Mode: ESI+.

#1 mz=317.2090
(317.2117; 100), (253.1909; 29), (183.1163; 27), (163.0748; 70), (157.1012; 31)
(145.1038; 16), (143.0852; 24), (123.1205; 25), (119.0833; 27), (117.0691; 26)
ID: By mass alone: 143.0852 C11H11+, 117.0691 C9H9+. Retention time: 180 s.

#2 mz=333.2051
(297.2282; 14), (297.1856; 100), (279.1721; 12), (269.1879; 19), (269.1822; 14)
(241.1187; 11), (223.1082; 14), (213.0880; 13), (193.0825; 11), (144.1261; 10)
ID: Ion C20H29O4+, likely [M+H]+ of C20H28O4; structure open. Retention time: 176 s.

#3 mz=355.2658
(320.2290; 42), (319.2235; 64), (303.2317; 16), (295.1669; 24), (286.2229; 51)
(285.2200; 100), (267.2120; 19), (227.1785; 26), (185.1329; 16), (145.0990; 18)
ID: Ion formula probably C20H36NO4+. The selected precursor is its M+1 isotope peak. Retention time: 171 s.

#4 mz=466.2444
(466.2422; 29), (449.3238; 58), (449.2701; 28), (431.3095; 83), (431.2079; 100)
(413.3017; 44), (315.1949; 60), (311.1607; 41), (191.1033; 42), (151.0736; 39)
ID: Neutral losses: H2O + NH3 to 431.2079. Retention time: 178 s.

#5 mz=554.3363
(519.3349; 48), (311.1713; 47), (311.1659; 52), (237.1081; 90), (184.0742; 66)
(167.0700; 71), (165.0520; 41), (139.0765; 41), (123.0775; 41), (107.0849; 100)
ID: By mass alone: 107.0849 C8H11+. Retention time: 172 s.

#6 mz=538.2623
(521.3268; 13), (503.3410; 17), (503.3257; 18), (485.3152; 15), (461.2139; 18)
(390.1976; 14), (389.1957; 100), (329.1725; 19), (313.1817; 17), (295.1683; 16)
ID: Ion formula probably C27H40NO10+. Retention time: 169 s.
Assigned peaks: m/z 295.1683 C20H23O2+; m/z 329.1725 C20H25O4+; m/z 389.1957 C25H27NO3+•; m/z 461.2139 C25H33O8+ (C2H7NO2 lost)

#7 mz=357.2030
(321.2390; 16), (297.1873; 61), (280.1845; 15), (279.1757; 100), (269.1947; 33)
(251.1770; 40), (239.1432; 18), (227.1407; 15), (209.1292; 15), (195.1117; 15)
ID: Ion formula probably C22H29O4+. This scan alone may not settle the call. Retention time: 165 s.

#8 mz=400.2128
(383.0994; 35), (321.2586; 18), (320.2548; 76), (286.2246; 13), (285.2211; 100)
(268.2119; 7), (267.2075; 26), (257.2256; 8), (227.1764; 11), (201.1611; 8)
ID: Ion formula probably C20H34NO5S+. Much of the strong signal is not assigned to this ion. Retention time: 168 s.

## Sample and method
Sample origin: Euphorbia abdelkuri
Instrument: maXis
Material: whole plant, pooled specimens
Setting: botanical garden greenhouse
Method: LC-MS/MS reverse phase C18, ESI positive, qTOF maXis II
Extract: ethyl acetate then acetonitrile
Dataset: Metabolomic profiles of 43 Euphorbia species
